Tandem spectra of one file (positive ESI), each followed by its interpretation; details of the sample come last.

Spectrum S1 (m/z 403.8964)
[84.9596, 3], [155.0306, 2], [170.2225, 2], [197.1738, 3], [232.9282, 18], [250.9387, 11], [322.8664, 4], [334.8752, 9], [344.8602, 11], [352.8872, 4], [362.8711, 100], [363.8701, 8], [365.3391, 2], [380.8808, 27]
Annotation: Reads as inorganic or metal-containing ion. Eluted at 0.2 min.

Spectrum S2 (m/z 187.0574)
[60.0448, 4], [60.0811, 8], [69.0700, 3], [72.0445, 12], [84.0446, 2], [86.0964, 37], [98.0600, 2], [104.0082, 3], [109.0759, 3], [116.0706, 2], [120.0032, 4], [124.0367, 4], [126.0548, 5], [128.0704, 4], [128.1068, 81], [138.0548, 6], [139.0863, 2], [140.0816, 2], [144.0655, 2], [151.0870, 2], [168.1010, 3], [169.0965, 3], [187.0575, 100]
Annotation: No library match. No confident formula. Eluted at 0.3 min.

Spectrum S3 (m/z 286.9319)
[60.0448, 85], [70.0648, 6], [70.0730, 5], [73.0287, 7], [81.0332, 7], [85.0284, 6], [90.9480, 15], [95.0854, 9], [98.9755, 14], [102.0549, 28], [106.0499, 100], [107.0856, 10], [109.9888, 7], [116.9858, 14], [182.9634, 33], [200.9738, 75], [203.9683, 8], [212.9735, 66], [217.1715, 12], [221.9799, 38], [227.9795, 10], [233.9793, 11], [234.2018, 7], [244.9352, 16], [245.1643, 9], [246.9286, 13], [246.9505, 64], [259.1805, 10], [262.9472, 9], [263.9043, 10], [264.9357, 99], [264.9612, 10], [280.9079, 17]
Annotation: Reads as inorganic or metal-containing ion. Eluted at 0.2 min.

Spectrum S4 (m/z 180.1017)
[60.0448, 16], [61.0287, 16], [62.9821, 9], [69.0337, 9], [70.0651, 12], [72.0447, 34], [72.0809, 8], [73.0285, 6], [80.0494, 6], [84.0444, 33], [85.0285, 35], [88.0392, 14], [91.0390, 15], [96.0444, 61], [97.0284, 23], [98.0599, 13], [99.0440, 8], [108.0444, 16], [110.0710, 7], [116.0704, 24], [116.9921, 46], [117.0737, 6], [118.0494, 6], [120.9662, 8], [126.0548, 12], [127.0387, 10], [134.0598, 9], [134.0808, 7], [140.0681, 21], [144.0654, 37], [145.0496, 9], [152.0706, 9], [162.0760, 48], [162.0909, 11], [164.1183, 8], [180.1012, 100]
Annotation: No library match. No confident formula. Losses from the precursor: H2O to 162.0909, C2H4 to 152.0706, C2H6O to 134.0598. Low-mass fragments fit 152.0706 C8H10NO2+, 110.0710 C5H8N3+, 88.0392 C3H6NO2+, 85.0285 C4H5O2+, 84.0444 C4H6NO+, 80.0494 C5H6N+, 73.0285 C3H5O2+, 72.0809 C4H10N+, 72.0447 C3H6NO+, 70.0651 C4H8N+, 69.0337 C4H5O+, 61.0287 C2H5O2+, 60.0448 C2H6NO+. Possible markers: 84.0444 (glutamate or glutamine fragment), 70.0651 (proline immonium). Eluted at 0.3 min.

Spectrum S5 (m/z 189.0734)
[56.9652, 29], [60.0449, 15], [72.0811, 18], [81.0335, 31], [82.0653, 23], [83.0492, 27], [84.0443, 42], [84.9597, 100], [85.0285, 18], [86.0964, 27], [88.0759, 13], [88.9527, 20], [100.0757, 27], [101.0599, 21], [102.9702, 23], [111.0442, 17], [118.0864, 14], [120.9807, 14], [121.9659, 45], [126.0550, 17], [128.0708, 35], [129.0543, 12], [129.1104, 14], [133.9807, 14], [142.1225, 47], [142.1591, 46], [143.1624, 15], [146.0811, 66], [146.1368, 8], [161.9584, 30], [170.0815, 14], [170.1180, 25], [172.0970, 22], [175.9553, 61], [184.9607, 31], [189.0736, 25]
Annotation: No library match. No confident formula. Low-mass fragments fit 84.0443 C4H6NO+, 82.0653 C5H8N+, 60.0449 C2H6NO+. Possible markers: 84.0443 (glutamate or glutamine fragment). Eluted at 0.2 min.

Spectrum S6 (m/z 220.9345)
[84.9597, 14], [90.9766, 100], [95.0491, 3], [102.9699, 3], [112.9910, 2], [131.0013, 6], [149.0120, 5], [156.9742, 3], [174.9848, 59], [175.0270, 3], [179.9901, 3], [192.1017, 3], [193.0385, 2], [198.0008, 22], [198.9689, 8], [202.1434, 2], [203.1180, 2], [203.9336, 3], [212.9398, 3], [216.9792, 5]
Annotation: Reads as inorganic or metal-containing ion. Eluted at 0.2 min.

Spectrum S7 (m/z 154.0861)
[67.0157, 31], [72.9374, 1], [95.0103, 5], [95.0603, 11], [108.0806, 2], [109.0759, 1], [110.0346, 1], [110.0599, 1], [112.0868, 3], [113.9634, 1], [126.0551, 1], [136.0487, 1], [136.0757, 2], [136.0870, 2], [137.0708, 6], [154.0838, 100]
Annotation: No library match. No confident formula. Low-mass fragments fit 136.0757 C8H10NO+, 95.0603 C5H7N2+. Eluted at 0.3 min.

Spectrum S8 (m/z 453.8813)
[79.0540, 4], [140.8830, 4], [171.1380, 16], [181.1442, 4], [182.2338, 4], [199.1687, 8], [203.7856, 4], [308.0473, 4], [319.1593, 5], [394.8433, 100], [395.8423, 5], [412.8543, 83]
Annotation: Reads as inorganic or metal-containing ion. Eluted at 0.2 min.

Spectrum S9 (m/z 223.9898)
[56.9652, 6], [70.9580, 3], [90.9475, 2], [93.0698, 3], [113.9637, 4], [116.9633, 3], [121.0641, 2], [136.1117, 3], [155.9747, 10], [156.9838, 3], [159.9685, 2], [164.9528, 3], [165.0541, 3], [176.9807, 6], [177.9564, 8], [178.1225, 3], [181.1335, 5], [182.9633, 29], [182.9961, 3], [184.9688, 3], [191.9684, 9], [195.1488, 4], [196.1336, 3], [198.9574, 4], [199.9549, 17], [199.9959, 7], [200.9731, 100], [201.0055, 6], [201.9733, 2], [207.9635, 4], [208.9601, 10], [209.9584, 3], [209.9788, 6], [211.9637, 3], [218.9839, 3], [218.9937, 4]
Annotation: Reads as inorganic or metal-containing ion. Eluted at 0.2 min.

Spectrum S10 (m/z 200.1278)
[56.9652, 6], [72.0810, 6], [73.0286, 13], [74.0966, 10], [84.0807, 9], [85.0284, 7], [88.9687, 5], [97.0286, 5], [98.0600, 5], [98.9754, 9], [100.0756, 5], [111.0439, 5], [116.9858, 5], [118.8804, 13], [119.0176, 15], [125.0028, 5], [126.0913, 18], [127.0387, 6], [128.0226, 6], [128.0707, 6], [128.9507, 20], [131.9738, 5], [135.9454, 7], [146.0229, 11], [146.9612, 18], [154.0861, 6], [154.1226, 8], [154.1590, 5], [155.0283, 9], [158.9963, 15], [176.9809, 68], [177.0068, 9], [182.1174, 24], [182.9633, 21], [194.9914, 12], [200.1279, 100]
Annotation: C10H18NO3+; most likely C10H17NO3 as [M+H]+. No structure assigned. Eluted at 0.2 min.

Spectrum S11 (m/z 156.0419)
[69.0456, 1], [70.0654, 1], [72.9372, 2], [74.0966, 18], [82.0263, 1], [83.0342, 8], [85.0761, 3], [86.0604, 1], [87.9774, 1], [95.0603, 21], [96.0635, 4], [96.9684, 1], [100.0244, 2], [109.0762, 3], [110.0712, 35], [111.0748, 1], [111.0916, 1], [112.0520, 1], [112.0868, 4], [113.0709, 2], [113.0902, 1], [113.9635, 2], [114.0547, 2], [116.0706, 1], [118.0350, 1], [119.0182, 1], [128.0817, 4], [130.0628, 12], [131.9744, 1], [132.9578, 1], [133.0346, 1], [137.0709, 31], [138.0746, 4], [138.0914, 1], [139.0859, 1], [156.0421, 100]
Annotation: Tentative composition C3H11NO4P+. The call may need more than this one scan. Eluted at 0.3 min.

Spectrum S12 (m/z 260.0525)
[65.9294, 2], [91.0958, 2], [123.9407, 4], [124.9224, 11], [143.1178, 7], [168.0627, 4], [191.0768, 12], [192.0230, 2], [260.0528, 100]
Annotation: Tentative composition C8H15KNO6+. Another ion of the same compound would help confirm this. Eluted at 0.3 min.

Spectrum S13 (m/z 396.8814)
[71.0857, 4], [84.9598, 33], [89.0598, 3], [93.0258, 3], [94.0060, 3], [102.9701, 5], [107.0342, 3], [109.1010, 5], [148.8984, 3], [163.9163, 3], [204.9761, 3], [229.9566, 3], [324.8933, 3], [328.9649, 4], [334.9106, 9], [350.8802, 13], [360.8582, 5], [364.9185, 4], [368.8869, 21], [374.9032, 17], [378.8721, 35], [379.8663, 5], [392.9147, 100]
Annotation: Reads as inorganic or metal-containing ion. Eluted at 0.2 min.

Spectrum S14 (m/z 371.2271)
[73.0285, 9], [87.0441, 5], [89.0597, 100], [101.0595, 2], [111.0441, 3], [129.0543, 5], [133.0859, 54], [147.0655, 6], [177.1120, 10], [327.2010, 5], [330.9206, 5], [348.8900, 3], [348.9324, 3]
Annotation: Likely Octaethylene glycol, OCCOCCOCCOCCOCCOCCOCCOCCO (C16H34O9, [M+H]+). Likely class: Organooxygen compounds. Eluted at 0.2 min.
Candidates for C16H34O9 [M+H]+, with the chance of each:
89% Octaethylene glycol, OCCOCCOCCOCCOCCOCCOCCOCCO
11% something else
Peaks:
327.2010: C14H31O8+ (C2H4O lost)
177.1120: C8H17O4+ from *CCOCCOCCOCCO
147.0655: C6H11O4+
129.0543: C6H9O3+
89.0597: C4H9O2+ from *CCOCCO
87.0441: C4H7O2+
73.0285: C3H5O2+

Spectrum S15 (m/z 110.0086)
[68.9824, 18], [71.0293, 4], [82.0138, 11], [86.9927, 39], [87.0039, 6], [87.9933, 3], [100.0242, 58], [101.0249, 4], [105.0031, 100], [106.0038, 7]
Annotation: Likely magnesium adduct ion: MgC3H4NO2+. Eluted at 0.3 min.

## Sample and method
Source: Homo sapiens
Mass spectrometer: Q Exactive
Study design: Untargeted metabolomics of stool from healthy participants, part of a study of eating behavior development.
This injection: extract: ethanol-water (9:1); material: stool; clinical group: healthy; method: C18 RP-UHPLC, Q Exactive, positive mode
Title: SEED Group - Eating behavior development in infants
